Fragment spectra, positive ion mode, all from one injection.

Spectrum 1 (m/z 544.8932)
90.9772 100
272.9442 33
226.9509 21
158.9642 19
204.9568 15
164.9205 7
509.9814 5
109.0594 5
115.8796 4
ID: Reads as inorganic or metal-containing ion. Retention time: 103 s.

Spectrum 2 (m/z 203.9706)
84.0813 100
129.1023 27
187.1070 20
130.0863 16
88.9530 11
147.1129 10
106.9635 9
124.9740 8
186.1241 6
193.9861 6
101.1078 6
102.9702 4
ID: No annotation. Retention time: 96 s.

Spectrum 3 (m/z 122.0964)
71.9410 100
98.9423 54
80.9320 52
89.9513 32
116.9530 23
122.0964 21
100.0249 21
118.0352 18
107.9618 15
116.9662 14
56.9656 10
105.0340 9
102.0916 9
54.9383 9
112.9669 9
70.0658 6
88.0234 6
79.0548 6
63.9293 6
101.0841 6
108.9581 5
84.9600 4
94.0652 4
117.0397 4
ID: Reads as inorganic or metal-containing ion. This scan alone may not settle the call. Retention time: 94 s.

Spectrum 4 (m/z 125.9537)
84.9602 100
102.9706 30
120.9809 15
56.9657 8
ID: Reads as inorganic or metal-containing ion. Retention time: 99 s.

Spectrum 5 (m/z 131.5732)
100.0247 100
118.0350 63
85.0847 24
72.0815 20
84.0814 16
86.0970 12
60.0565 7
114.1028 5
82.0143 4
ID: Unassigned. Retention time: 100 s.

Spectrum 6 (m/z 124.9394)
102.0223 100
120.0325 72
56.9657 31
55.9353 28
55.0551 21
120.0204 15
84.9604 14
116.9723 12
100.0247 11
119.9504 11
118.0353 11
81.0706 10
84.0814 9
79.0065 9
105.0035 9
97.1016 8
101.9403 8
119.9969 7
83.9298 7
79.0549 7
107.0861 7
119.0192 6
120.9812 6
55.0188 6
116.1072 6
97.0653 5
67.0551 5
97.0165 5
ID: No annotation. Retention time: 99 s.

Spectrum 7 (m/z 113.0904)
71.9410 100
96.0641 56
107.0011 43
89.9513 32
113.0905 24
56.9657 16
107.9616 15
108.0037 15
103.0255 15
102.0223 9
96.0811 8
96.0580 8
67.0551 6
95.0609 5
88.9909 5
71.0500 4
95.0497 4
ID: Mass differences fit NH3 to 96.0641. Retention time: 99 s.

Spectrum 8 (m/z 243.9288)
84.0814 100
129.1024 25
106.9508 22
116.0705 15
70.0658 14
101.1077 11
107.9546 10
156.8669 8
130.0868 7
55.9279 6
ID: No annotation. Retention time: 104 s.

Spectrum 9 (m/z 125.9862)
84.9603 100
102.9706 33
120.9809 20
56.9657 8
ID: Probably not a sample metabolite as such: calcium adduct ion, CaC3H4NO2+. Retention time: 102 s.

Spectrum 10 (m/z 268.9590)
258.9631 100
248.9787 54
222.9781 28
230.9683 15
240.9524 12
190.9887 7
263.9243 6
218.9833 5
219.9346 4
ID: Reads as inorganic or metal-containing ion. Retention time: 100 s.

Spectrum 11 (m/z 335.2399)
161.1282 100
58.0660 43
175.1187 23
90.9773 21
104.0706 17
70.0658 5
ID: Small ions: 104.0706 C4H10NO2+, 70.0658 C4H8N+. Retention time: 104 s.

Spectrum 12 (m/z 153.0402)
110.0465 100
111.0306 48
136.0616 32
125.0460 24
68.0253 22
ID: Tentative composition C5H5N4O2+. Retention time: 92 s.

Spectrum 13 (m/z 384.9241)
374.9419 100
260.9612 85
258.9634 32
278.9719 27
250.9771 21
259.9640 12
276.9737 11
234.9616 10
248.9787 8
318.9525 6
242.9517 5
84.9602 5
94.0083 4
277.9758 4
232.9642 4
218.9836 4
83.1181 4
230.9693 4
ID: Reads as inorganic or metal-containing ion. Retention time: 97 s.

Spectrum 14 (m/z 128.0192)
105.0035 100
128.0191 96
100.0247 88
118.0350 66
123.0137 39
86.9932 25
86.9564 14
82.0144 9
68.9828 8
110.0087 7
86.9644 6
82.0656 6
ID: Probably not a sample metabolite as such: magnesium adduct ion, MgC3H6NO3+. Retention time: 102 s.

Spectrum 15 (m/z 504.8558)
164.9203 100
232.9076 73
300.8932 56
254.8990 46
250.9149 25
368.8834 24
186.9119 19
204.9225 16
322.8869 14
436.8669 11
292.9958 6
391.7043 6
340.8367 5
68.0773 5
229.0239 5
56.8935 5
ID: Reads as inorganic or metal-containing ion. Retention time: 104 s.

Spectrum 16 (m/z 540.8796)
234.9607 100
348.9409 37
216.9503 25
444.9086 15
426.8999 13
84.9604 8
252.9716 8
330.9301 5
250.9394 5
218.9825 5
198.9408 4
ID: Reads as inorganic or metal-containing ion. Retention time: 96 s.

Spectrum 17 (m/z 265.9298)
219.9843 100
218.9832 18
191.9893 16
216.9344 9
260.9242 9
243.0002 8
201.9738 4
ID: Reads as inorganic or metal-containing ion. Retention time: 96 s.

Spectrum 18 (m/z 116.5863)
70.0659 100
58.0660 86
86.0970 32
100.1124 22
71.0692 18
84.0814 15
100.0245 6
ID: Unknown. Retention time: 99 s.

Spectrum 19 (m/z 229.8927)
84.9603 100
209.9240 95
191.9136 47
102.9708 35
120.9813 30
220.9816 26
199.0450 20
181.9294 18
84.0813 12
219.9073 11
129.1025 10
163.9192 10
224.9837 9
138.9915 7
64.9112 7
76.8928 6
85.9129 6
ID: Reads as inorganic or metal-containing ion. Retention time: 98 s.

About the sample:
MS platform: Q Exactive
Method: iterative inclusion list acquisition
Material: sewage sludge
Project: Sewage Sludge samples from March-June 2020
